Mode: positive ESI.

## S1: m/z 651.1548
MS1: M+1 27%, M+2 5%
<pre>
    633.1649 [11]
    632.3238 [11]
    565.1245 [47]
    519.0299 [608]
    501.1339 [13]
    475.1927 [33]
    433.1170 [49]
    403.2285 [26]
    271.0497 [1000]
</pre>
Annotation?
The ion is C29H31O17+. A better scan would help confirm this. Some main peaks are unassigned, so the spectrum may be mixed. Observed at 3228 s. Collision energy 35.

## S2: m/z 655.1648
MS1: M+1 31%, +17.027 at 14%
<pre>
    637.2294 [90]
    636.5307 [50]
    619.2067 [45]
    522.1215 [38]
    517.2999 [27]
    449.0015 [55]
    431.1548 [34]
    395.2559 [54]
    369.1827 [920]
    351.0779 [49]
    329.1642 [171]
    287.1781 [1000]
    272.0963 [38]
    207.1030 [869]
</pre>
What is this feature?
Best ion formula, uncertain: C32H31O15+. A better scan would help confirm this. Observed at 3246 s. Collision energy 35.

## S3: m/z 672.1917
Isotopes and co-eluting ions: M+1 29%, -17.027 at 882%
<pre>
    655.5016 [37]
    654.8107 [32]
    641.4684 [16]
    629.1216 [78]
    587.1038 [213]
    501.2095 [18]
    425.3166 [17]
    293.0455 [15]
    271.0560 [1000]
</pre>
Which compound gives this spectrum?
Best ion formula, uncertain: C32H34NO15+. Another ion of the same compound would help confirm this. Observed at 3257 s. Collision energy 35.

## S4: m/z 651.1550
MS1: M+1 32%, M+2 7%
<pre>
    633.1663 [20]
    565.0353 [48]
    519.1731 [630]
    501.0325 [11]
    475.0951 [34]
    433.1740 [49]
    403.0159 [23]
    313.2411 [10]
    271.0764 [1000] C19H11O2+
</pre>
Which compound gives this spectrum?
The ion is C29H31O17+. A better scan would help confirm this. Observed at 3261 s. Collision energy 35.

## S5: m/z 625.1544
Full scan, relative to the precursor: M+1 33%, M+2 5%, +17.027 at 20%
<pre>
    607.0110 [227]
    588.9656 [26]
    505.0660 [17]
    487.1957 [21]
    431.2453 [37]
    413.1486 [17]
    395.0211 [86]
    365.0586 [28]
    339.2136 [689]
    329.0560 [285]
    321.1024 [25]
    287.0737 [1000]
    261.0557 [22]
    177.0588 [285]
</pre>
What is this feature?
Best ion formula, uncertain: C31H29O14+. A better scan would help confirm this. Observed at 3283 s. Collision energy 35.

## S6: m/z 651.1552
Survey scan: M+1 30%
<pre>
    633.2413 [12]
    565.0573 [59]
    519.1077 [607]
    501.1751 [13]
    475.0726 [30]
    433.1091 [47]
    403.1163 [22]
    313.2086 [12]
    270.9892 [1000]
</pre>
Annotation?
The ion is C29H31O17+. A better scan would help confirm this. Observed at 3293 s. Collision energy 35.

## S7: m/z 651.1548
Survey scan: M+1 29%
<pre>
    633.1264 [15]
    565.2028 [53]
    519.1163 [605]
    501.0903 [12]
    475.2297 [32]
    433.0823 [40]
    403.1470 [28]
    313.1198 [11]
    271.1107 [1000] C20H15O+
</pre>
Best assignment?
The ion is C29H31O17+. A better scan would help confirm this. Observed at 3329 s. Collision energy 35.

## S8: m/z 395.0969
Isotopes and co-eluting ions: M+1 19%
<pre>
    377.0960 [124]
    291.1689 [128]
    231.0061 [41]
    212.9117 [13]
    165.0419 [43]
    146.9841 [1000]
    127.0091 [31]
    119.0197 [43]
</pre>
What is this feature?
The ion is C18H19O10+. A better scan would help confirm this. Some main peaks are unassigned, so the spectrum may be mixed. Observed at 3338 s. Collision energy 35.

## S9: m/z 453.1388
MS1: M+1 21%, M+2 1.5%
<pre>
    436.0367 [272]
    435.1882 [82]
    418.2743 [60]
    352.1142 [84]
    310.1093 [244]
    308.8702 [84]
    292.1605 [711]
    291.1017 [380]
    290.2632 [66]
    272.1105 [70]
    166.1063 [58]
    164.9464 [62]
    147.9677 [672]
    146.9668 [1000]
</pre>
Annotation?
The ion is C21H25O11+. A better scan would help confirm this. Some main peaks are unassigned, so the spectrum may be mixed. Observed at 3341 s. Collision energy 35.

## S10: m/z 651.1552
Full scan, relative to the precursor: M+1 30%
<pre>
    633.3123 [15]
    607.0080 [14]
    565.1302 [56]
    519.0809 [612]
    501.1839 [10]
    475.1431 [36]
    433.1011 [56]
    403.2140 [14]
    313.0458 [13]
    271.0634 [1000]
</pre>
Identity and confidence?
The ion is C29H31O17+. A better scan would help confirm this. Observed at 3364 s. Collision energy 35.

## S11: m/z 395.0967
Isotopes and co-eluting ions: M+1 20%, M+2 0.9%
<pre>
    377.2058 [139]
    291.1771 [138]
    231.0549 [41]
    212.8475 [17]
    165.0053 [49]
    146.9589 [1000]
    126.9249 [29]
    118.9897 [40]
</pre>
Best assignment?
The ion is C18H19O10+. A better scan would help confirm this. Some main peaks are unassigned, so the spectrum may be mixed. Observed at 3370 s. Collision energy 35.

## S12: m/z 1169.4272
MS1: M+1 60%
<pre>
    1151.3760 [98]
    1125.4728 [64]
    1106.7766 [69]
    1089.1787 [52]
    921.2645 [815] C42H49O23+
    903.6205 [54]
    903.0140 [176]
    767.0610 [50] C30H23O24+
    731.0260 [111]
    673.3228 [182] C36H49O12+
    655.3234 [46]
    561.3041 [60]
    519.1395 [1000]
    433.0349 [61]
</pre>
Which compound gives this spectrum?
Best ion formula, uncertain: C54H73O28+. Observed at 3371 s. Collision energy 35.

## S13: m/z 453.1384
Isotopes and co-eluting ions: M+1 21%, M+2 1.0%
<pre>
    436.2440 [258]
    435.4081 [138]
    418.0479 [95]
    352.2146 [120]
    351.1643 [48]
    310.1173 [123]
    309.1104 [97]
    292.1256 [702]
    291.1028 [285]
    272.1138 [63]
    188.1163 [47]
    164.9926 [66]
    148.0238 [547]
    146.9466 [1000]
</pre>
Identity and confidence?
Best ion formula, uncertain: C21H25O11+. A better scan would help confirm this. Some main peaks are unassigned, so the spectrum may be mixed. Observed at 3381 s. Collision energy 35.

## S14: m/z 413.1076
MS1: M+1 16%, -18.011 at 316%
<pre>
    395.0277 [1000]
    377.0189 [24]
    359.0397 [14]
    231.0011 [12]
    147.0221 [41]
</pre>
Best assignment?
Best ion formula, uncertain: C18H21O11+. Another ion of the same compound would help confirm this. Some main peaks are unassigned, so the spectrum may be mixed. Observed at 3405 s. Collision energy 35.

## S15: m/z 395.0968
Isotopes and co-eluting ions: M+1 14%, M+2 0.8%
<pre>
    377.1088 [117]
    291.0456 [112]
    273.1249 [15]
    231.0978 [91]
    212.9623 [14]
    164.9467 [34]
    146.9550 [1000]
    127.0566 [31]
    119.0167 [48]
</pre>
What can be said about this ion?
The ion is C18H19O10+. A better scan would help confirm this. Some main peaks are unassigned, so the spectrum may be mixed. Observed at 3406 s. Collision energy 35.

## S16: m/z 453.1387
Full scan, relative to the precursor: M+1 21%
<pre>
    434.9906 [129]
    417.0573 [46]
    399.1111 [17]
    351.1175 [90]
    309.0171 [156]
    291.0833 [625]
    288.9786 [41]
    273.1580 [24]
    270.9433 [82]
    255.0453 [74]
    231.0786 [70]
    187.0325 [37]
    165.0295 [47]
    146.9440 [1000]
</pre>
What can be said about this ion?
The ion is C21H25O11+. A better scan would help confirm this. Some main peaks are unassigned, so the spectrum may be mixed. Observed at 3410 s. Collision energy 35.

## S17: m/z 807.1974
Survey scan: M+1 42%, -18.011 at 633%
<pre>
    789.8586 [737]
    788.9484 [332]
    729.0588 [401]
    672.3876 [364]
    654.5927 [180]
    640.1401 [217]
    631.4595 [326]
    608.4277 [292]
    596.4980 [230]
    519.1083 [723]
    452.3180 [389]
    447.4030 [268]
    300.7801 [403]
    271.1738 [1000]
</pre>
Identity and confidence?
Best ion formula, uncertain: C36H39O21+. Another ion of the same compound would help confirm this. Some main peaks are unassigned, so the spectrum may be mixed. Observed at 3418 s. Collision energy 35.

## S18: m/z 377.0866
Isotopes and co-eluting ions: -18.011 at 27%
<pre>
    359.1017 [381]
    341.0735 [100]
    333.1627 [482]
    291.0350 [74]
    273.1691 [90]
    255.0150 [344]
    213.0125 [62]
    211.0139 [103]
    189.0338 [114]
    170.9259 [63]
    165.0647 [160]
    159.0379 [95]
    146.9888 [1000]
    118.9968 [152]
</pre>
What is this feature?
Best ion formula, uncertain: C18H17O9+. Another ion of the same compound would help confirm this. Some main peaks are unassigned, so the spectrum may be mixed. Observed at 3427 s. Collision energy 35.

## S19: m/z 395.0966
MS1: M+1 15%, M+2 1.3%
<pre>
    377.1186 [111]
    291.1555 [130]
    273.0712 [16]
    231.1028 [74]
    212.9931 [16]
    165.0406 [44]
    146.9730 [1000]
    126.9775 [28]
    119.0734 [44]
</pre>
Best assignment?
The ion is C18H19O10+. A better scan would help confirm this. Some main peaks are unassigned, so the spectrum may be mixed. Observed at 3437 s. Collision energy 35.

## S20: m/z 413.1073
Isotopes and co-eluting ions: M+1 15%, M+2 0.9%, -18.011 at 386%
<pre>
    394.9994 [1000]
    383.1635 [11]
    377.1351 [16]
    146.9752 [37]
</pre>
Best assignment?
Best ion formula, uncertain: C18H21O11+. Another ion of the same compound would help confirm this. Some main peaks are unassigned, so the spectrum may be mixed. Observed at 3437 s. Collision energy 35.

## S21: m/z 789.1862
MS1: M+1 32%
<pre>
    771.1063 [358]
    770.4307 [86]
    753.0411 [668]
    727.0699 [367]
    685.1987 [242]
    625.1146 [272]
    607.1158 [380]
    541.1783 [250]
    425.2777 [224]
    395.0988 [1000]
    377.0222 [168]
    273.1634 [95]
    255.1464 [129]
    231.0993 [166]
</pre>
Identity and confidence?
Best ion formula, uncertain: C36H37O20+. A better scan would help confirm this. Observed at 3442 s. Collision energy 35.

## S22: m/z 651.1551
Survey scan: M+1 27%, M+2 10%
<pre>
    633.1718 [11]
    565.2020 [55]
    519.1808 [607]
    475.1352 [34]
    433.1298 [41] C25H21O7+
    403.0951 [22]
    271.0818 [1000] C12H15O7+
</pre>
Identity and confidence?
The ion is C29H31O17+. A better scan would help confirm this. Observed at 3448 s. Collision energy 35.

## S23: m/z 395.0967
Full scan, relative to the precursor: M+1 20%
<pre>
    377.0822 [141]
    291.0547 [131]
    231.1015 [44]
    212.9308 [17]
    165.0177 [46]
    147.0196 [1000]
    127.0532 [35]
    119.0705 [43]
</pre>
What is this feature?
The ion is C18H19O10+. A better scan would help confirm this. Some main peaks are unassigned, so the spectrum may be mixed. Observed at 3471 s. Collision energy 35.

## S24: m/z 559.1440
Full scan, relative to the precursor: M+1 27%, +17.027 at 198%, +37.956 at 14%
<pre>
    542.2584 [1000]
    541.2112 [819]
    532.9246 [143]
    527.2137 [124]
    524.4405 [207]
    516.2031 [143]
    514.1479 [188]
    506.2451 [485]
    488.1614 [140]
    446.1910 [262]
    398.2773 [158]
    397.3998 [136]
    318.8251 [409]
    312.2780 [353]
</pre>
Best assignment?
Best ion formula, uncertain: C27H27O13+. Some main peaks are unassigned, so the spectrum may be mixed. Observed at 3472 s. Collision energy 35.

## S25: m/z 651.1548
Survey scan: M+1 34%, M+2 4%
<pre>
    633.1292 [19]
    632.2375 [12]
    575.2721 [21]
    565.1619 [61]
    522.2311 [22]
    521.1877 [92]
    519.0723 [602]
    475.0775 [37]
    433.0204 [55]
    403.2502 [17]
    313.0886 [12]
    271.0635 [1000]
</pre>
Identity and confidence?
The ion is C29H31O17+. A better scan would help confirm this. Observed at 3480 s. Collision energy 35.

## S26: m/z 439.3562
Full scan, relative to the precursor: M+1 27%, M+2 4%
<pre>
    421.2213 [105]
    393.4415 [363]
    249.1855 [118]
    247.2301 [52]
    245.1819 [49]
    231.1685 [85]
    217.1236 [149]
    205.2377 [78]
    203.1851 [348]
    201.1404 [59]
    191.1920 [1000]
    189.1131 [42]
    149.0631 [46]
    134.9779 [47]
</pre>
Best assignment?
Best ion formula, uncertain: C30H47O2+. A better scan would help confirm this. Some main peaks are unassigned, so the spectrum may be mixed. Observed at 3491 s. Collision energy 35.

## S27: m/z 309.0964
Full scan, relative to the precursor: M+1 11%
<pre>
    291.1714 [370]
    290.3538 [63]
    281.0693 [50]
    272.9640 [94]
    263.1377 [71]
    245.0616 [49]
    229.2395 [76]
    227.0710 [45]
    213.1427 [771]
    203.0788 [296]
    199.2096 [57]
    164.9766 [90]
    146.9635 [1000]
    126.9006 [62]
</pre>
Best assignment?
Best ion formula, uncertain: C15H17O7+. A better scan would help confirm this. Some main peaks are unassigned, so the spectrum may be mixed. Observed at 3499 s. Collision energy 35.

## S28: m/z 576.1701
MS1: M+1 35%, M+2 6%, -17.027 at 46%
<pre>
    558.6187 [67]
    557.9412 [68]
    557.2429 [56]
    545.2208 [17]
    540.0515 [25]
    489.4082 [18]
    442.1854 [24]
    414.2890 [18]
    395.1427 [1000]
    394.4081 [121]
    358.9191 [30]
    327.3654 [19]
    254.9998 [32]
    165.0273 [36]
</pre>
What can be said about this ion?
Formula candidates: C27H30NO13+ (35% of fragment height). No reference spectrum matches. Observed at 3503 s. Collision energy 35.

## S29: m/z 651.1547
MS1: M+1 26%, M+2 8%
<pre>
    633.3193 [22]
    606.8640 [13]
    565.0130 [60]
    519.1005 [594] C20H23O16+ (C9H8O lost)
    501.0086 [15]
    475.1435 [42]
    433.1305 [48]
    425.0554 [14]
    403.1810 [19]
    271.0230 [1000]
</pre>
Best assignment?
The ion is C29H31O17+. A better scan would help confirm this. Observed at 3512 s. Collision energy 35.

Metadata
Listed for the study as a whole: Petroselinum crispum, blank sample
Instrument: LTQ-FT (Thermo Fisher Scientific)
Sample: cultivar: Paramount; organism: Petroselinum crispum; tissue: shoot
Study: LC-MS analysis of parsley
Repository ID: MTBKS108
